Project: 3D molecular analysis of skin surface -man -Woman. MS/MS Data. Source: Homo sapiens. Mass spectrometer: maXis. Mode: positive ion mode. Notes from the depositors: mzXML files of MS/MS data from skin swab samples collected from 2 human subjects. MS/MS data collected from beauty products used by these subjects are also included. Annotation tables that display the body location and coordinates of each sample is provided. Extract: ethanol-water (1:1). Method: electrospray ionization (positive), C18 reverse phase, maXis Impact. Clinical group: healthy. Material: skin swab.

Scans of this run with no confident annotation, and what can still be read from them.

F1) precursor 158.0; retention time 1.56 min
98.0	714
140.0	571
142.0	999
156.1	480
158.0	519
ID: Likely inorganic or metal-containing ion.

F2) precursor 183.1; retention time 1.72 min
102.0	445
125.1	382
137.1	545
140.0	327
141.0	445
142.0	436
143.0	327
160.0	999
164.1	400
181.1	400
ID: Likely inorganic or metal-containing ion. A better scan would help confirm this.

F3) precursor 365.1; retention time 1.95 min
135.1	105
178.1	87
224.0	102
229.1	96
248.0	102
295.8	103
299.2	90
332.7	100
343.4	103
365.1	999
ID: Best ion formula, uncertain: C20H22NaO5+. Another ion of the same compound would help confirm this.

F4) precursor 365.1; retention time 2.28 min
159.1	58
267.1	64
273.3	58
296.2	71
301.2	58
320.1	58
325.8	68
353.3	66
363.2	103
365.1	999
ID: Best ion formula, uncertain: C20H22NaO5+. Another ion of the same compound would help confirm this.

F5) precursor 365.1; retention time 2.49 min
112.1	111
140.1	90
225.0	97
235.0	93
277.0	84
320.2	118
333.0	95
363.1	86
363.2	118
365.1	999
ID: Best ion formula, uncertain: C20H22NaO5+. Another ion of the same compound would help confirm this.

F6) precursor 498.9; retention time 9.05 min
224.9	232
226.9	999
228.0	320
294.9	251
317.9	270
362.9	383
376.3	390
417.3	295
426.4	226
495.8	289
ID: Likely inorganic or metal-containing ion.

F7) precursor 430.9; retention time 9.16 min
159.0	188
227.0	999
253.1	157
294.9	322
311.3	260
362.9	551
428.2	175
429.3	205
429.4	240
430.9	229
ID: Likely inorganic or metal-containing ion. A better scan would help confirm this.

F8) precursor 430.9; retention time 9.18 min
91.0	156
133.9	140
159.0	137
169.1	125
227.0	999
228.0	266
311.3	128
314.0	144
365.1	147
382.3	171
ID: Likely inorganic or metal-containing ion. A better scan would help confirm this.

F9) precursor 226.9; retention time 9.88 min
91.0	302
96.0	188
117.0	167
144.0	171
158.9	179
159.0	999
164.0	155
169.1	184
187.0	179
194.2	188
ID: Likely inorganic or metal-containing ion.

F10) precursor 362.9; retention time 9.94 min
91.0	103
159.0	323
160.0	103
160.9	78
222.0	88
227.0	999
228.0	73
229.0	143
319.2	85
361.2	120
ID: Likely inorganic or metal-containing ion.
